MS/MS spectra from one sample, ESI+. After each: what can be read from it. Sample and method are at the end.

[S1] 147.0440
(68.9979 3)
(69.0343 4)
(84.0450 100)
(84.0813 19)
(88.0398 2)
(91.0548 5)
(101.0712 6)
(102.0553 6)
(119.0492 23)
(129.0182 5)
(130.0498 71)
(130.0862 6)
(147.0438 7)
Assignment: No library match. No confident formula. Precursor loses CO to 119.0492. Fragments with one fitting formula: 84.0813 C5H10N+, 84.0450 C4H6NO+. tR 0.3 min.

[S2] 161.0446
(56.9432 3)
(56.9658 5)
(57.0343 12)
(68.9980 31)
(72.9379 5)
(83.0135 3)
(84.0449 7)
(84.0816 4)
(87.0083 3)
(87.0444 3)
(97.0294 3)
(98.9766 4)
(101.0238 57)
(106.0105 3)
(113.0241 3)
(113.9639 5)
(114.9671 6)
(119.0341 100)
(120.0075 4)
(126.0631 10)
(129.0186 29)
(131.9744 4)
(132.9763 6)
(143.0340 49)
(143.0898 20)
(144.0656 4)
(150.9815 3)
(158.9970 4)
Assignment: Likely formula C6H8O5 ([M+H]+, ion C6H9O5+). (p = 0.88). tR 0.5 min.
Fragment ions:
143.0340 C6H7O4+ loss of H2O
129.0186 C5H5O4+ loss of CH4O
119.0341 C4H7O4+ loss of C2H2O
101.0238 C4H5O3+ loss of C2H4O2
68.9980 C3HO2+ loss of C3H8O3
57.0343 C3H5O+
Ranked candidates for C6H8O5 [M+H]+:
4% 5-methoxy-3,5-dioxopentanoic acid, COC(=O)CC(=O)CC(=O)O
4% Dimethyl 2-oxosuccinate, COC(=O)CC(=O)C(=O)OC
4% 3-O-acetyl 1-O-methyl propanedioate, COC(=O)CC(=O)OC(C)=O
88% something else

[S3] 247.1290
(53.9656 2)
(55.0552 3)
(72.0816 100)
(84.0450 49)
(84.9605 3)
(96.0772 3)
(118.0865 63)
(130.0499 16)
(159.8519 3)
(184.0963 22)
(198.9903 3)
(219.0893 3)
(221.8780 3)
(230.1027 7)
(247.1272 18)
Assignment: Likely gamma-glutamylvaline, CC(C)C(NC(=O)CCC(N)C(=O)O)C(=O)O (C10H18N2O5, [M+H]+). Class: Carboxylic acids and derivatives. (p = 0.71). tR 0.5 min.
Fragment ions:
247.1272 C10H19N2O5+ precursor
230.1027 C10H16NO5+ loss of NH3
184.0963 C9H14NO3+ loss of CH5NO2
130.0499 C5H8NO3+ from *C(=O)CCC(N)C(=O)O
118.0865 C5H12NO2+ from *NC(C(=O)O)C(C)C
84.0450 C4H6NO+
72.0816 C4H10N+ valine immonium
Ranked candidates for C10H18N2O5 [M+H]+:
71% gamma-glutamylvaline, CC(C)C(NC(=O)CCC(N)C(=O)O)C(=O)O
4% 2-amino-5-[[(1S)-1-carboxybutyl]amino]-5-oxopentanoic acid, CCCC(NC(=O)CCC(N)C(=O)O)C(=O)O
25% something else

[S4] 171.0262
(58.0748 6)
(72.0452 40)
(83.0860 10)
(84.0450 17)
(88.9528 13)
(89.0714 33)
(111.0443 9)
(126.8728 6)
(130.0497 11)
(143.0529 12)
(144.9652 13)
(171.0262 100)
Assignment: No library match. No confident formula. tR 0.4 min.

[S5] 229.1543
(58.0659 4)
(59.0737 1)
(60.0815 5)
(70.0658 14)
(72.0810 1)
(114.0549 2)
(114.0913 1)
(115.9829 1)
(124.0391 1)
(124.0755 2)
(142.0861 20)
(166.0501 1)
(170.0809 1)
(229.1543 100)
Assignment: Likely Tmap, CC(C(=O)N1CCCC1C(=O)[O-])[N+](C)(C)C (C11H21N2O3, [M]+). (p = 0.70). tR 0.3 min.
Fragment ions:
229.1543 C11H21N2O3+ precursor
170.0809 C8H12NO3+ loss of C3H9N
142.0861 C7H12NO2+ loss of C4H9NO
124.0755 C7H10NO+
114.0549 C5H8NO2+
70.0658 C4H8N+ pyrrolinium (proline/pyrrolidine immonium)
60.0815 C3H10N+ protonated trimethylamine
58.0659 C3H8N+
Ranked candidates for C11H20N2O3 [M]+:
70% Tmap, CC(C(=O)N1CCCC1C(=O)[O-])[N+](C)(C)C
30% something else

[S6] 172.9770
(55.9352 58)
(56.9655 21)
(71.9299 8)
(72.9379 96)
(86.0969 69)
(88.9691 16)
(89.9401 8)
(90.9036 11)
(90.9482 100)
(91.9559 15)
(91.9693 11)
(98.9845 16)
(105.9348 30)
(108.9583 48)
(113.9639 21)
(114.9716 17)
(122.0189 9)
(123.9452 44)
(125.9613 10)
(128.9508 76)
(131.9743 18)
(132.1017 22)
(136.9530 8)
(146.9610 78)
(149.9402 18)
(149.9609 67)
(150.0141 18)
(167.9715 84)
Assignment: Reads as inorganic or metal-containing ion. (p = 0.80). tR 0.4 min.

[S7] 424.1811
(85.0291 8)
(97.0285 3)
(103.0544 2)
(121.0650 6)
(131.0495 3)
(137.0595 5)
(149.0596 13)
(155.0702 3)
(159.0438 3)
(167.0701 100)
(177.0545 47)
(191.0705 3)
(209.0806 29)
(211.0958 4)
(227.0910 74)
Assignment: Tentatively COc1cc(C(O)C(CO)OC2OC(CO)C(O)C(O)C2O)cc(OC)c1O or a related isomer (C17H26O11, [M+NH4]+). (p = 0.51). tR 0.4 min.
Fragment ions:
227.0910 C11H15O5+
209.0806 C11H13O4+
177.0545 C10H9O3+
167.0701 C9H11O3+
149.0596 C9H9O2+
137.0595 C8H9O2+
121.0650 C8H9O+
85.0291 C4H5O2+
Ranked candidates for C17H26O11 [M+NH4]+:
15% COc1cc(C(O)C(O)CO)cc(OC)c1OC1OC(CO)C(O)C(O)C1O
13% COc1cc(C(O)C(CO)OC2OC(CO)C(O)C(O)C2O)cc(OC)c1O
12% COc1cc(C(OC2OC(CO)C(O)C(O)C2O)C(O)CO)cc(OC)c1O
3% COc1cc(C(O)C(O)COC2OC(CO)C(O)C(O)C2O)cc(OC)c1O
57% something else

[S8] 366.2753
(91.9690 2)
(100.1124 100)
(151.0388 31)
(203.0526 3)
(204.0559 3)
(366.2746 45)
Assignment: Likely formula C20H35N3O3 ([M+H]+, ion C20H36N3O3+). (p = 0.76). tR 0.5 min.
Fragment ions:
366.2746 C20H36N3O3+ precursor
151.0388 C8H7O3+
100.1124 C6H14N+
Ranked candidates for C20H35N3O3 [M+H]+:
20% COc1cc(C(=O)N(CCCCN(C)C)CCCCN(C)C)ccc1O (in silico)
80% something else

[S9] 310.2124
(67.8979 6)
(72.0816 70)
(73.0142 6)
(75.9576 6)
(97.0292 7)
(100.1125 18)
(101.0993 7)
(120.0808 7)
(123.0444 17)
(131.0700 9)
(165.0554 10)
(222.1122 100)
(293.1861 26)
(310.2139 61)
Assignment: Tentatively NCCCCNCCCNC(=O)CCc1ccc(O)c(O)c1 (C16H27N3O3, [M+H]+). (p = 0.53). tR 0.5 min.
Fragment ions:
310.2139 C16H28N3O3+ precursor
293.1861 C16H25N2O3+ loss of NH3
222.1122 C12H16NO3+ loss of C4H12N2
165.0554 C9H9O3+
131.0700 C6H11O3+
123.0444 C7H7O2+
120.0808 C8H10N+
100.1125 C6H14N+
97.0292 C5H5O2+
72.0816 C4H10N+
Ranked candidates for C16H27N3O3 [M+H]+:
53% NCCCCNCCCNC(=O)CCc1ccc(O)c(O)c1
27% NCCCNCCCCNC(=O)CCc1ccc(O)c(O)c1
20% something else

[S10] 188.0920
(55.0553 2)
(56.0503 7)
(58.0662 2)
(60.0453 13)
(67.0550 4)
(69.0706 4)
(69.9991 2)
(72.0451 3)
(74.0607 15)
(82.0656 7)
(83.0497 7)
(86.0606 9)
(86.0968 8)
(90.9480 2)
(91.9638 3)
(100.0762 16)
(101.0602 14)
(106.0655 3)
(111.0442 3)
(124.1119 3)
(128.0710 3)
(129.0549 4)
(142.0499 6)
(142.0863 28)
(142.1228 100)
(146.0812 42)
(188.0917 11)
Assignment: The ion is C8H14NO4+. (p = 1.00). tR 0.5 min.
Fragment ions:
188.0917 C8H14NO4+ precursor
146.0812 C6H12NO3+ loss of C2H2O
142.0863 C7H12NO2+ loss of CH2O2
142.0499 C6H8NO3+ loss of C2H6O
129.0549 C6H9O3+ loss of C2H5NO
101.0602 C5H9O2+ loss of C3H5NO2
100.0762 C5H10NO+ loss of C3H4O3
86.0968 C5H12N+
86.0606 C4H8NO+
83.0497 C5H7O+
82.0656 C5H8N+
74.0607 C3H8NO+
69.0706 C5H9+
60.0453 C2H6NO+
56.0503 C3H6N+

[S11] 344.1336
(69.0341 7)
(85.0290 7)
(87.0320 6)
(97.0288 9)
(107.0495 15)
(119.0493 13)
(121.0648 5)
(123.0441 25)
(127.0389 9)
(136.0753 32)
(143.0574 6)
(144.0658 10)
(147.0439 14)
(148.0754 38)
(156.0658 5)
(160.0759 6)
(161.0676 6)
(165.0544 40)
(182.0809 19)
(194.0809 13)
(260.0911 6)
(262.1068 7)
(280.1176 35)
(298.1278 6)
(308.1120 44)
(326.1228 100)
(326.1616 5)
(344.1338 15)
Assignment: [M+H]+ of C15H21NO8; probably N-Fructosyl tyrosine, O=C(O)C(Cc1ccc(O)cc1)NCC1(O)OC(CO)C(O)C1O or a near isomer. (p = 0.83). tR 0.3 min.
Fragment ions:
344.1338 C15H22NO8+ precursor
326.1228 C15H20NO7+ loss of H2O
308.1120 C15H18NO6+ loss of 2 H2O
298.1278 C14H20NO6+ loss of CH2O2
280.1176 C14H18NO5+ loss of CH2O2 + H2O
262.1068 C14H16NO4+ loss of CH6O4
260.0911 C14H14NO4+ loss of CH8O4
194.0809 C10H12NO3+
182.0809 C9H12NO3+
165.0544 C9H9O3+
160.0759 C10H10NO+
156.0658 C7H10NO3+
148.0754 C9H10NO+
147.0439 C9H7O2+
144.0658 C6H10NO3+
136.0753 C8H10NO+
127.0389 C6H7O3+
123.0441 C7H7O2+
121.0648 C8H9O+
119.0493 C8H7O+
107.0495 C7H7O+
97.0288 C5H5O2+
85.0290 C4H5O2+
69.0341 C4H5O+
Ranked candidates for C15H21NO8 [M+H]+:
18% N-(1-deoxy-fructopyranos-1-yl)-tyrosine betaine, O=C(O)C(Cc1ccc(O)cc1)NCC1(O)OCC(O)C(O)C1O
17% N-Fructosyl tyrosine, O=C(O)C(Cc1ccc(O)cc1)NCC1(O)OC(CO)C(O)C1O
3% O=C(O)C(Cc1ccc(O)cc1)NCC(=O)C(O)C(O)C(O)CO
62% something else

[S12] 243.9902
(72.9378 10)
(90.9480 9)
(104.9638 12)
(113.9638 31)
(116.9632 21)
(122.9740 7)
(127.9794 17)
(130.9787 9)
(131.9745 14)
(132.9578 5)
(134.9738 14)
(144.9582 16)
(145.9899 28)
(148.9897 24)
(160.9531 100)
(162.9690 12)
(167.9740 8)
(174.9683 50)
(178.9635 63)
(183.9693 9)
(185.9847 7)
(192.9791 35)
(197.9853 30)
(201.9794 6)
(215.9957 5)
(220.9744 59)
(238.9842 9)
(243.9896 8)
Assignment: Reads as inorganic or metal-containing ion. (p = 0.80). tR 0.4 min.

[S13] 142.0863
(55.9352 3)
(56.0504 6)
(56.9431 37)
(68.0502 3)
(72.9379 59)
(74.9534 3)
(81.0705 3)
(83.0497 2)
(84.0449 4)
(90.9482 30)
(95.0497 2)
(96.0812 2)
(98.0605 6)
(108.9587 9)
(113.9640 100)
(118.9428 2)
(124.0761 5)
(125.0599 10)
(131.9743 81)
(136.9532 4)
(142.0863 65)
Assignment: The ion is C7H12NO2+. Much of the strong signal is not assigned to this ion. tR 0.5 min.

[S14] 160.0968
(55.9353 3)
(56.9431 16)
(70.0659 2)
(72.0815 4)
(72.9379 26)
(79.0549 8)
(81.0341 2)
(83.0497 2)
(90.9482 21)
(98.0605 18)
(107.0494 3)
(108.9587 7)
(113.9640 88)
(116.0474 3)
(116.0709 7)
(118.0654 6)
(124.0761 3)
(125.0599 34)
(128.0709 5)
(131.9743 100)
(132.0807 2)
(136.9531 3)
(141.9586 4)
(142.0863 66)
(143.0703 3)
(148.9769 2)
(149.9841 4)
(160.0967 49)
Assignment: Tentative composition C7H14NO3+. Much of the strong signal is not assigned to this ion. tR 0.5 min.

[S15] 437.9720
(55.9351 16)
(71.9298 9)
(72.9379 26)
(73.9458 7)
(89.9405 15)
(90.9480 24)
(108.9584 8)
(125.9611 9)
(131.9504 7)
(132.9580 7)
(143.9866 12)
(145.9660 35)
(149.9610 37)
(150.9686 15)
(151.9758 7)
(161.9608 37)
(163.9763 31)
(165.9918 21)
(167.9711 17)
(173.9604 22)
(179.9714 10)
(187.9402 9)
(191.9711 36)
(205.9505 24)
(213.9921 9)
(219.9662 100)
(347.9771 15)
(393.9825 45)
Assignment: Reads as inorganic or metal-containing ion. (p = 0.80). tR 0.3 min.

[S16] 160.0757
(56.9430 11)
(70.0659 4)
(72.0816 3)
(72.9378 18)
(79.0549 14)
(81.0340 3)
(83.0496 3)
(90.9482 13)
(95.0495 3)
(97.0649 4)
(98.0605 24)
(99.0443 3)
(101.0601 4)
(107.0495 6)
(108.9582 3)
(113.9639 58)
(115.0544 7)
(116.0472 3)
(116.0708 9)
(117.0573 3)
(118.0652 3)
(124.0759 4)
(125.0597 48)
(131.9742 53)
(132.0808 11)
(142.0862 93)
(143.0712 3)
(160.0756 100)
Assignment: The ion is C10H10NO+. A better scan would help confirm this. Much of the strong signal is not assigned to this ion. tR 0.4 min.

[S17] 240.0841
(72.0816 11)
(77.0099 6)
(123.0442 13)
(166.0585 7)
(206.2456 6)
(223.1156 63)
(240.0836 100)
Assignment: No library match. No confident formula. Fragments with one fitting formula: 72.0816 C4H10N+. tR 0.4 min.

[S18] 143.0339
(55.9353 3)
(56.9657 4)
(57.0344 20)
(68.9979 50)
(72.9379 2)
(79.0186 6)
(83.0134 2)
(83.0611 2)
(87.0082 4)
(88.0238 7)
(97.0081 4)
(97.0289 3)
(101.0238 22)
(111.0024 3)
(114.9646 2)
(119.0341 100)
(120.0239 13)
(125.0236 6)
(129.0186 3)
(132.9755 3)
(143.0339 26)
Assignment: The ion is C6H7O4+. tR 0.5 min.

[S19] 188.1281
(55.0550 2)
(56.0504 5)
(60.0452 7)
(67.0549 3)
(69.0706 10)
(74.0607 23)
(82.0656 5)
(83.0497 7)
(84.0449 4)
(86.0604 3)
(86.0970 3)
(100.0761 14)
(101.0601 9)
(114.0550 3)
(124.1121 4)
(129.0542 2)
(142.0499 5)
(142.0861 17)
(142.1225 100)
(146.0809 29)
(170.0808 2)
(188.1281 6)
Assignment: Tentatively CC(O)C(NC1CCCC1)C(=O)O (C9H17NO3, [M+H]+). Class: Carboxylic acids and derivatives. (p = 0.64). tR 0.4 min.
Fragment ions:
188.1281 C9H18NO3+ precursor
146.0809 C6H12NO3+ loss of C3H6
142.1225 C8H16NO+ loss of CH2O2
142.0861 C7H12NO2+ loss of C2H6O
124.1121 C8H14N+ loss of CH2O2 + H2O
101.0601 C5H9O2+ loss of C4H9NO
100.0761 C5H10NO+ loss of C4H8O2
83.0497 C5H7O+
82.0656 C5H8N+
74.0607 C3H8NO+
69.0706 C5H9+
60.0452 C2H6NO+
56.0504 C3H6N+
Ranked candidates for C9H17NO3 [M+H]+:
64% CC(O)C(NC1CCCC1)C(=O)O
8% 3-methyl-2-(2-oxopropylamino)pentanoic acid, CCC(C)C(NCC(C)=O)C(=O)O
3% 4-methyl-2-(2-oxopropylamino)pentanoic acid, CC(=O)CNC(CC(C)C)C(=O)O
25% something else

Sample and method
Mass spectrometer: Orbitrap
Run type: pooled QC
